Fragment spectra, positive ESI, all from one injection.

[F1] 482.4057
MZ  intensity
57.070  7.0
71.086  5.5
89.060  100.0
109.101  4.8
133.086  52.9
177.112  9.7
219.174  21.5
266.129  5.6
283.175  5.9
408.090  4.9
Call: C25H56NO7+; most likely C25H52O7 as [M+NH4]+. No structure assigned. Class: Organooxygen compounds. Confidence 0.83. Eluted at 39.1 min.
Candidates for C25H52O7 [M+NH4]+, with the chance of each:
  CCCCCCCCCCCCCOCCOCCOCCOCCOCCOCCO 0.14
  CCCCCCCCCCCC(C)OCCOCCOCCOCCOCCOCCO (in silico) 0.08
  something else 0.78
Peak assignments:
  m/z 57.070 C4H9+
  m/z 71.086 C5H11+
  m/z 109.101 C8H13+
  m/z 219.174 C15H23O+
  m/z 283.175 C12H27O7+

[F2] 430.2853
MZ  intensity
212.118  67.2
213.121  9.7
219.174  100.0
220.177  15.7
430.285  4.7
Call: Ion formula probably C28H36N3O+. Confidence 0.63. Eluted at 39.0 min.
Candidates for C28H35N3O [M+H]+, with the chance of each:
  CC(C)(C)c1cc(CNC(=Nc2ccccc2)Nc2ccccc2)cc(C(C)(C)C)c1O (in silico) 0.13
  something else 0.87
Peak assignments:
  m/z 212.118 C13H14N3+
  m/z 219.174 C15H23O+
  m/z 430.285 C28H36N3O+ (precursor)

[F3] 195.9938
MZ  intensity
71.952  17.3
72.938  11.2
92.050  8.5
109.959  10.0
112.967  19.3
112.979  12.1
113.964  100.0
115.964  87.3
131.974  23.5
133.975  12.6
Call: Reads as inorganic or metal-containing ion. Confidence 0.80. Eluted at 39.1 min.

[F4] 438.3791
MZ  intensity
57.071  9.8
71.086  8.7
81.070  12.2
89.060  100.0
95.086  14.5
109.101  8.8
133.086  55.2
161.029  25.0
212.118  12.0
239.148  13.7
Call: C23H52NO6+; most likely C23H48O6 as [M+NH4]+. No structure assigned. Class: Organooxygen compounds. A better scan would help confirm this. Confidence 0.82. Eluted at 39.1 min.
Candidates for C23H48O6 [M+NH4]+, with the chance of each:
  2-[2-[2-[2-(2-tridecoxyethoxy)ethoxy]ethoxy]ethoxy]ethanol, CCCCCCCCCCCCCOCCOCCOCCOCCOCCO 0.08
  CCCCCCCCCCCC(C)OCCOCCOCCOCCOCCO (in silico) 0.06
  something else 0.86
Peak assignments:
  m/z 57.071 C4H9+
  m/z 71.086 C5H11+
  m/z 81.070 C6H9+
  m/z 95.086 C7H11+
  m/z 109.101 C8H13+

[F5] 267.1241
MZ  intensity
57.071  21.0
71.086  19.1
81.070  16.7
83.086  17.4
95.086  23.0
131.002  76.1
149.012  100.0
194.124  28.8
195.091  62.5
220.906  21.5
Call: Reads as metal adduct ion. Confidence 0.56. Eluted at 39.0 min.

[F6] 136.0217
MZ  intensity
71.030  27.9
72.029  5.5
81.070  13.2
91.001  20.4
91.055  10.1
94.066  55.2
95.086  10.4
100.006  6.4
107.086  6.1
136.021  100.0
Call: Ion formula probably C7H6NS+. The call may need more than this one scan. Some main peaks are unassigned, so the spectrum may be mixed. Eluted at 39.1 min.

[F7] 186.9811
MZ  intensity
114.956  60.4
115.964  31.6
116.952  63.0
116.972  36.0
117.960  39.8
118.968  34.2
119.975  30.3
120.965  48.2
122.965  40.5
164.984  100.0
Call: Reads as inorganic or metal-containing ion. Confidence 0.80. Eluted at 39.1 min.

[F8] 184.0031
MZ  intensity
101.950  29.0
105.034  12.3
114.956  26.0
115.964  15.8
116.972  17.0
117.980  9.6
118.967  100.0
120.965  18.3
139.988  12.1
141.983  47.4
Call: Reads as inorganic or metal-containing ion. Confidence 0.80. Eluted at 39.1 min.

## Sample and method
Species: Nelumbo nucifera
MS platform: Q Exactive
Study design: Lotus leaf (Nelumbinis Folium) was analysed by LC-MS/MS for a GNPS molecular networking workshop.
This injection: material: leaf; method: Q Exactive
Data set: Workshop molecular network
Tags: Lotus leaf (Nelumbinis Folium), GNPS
MassIVE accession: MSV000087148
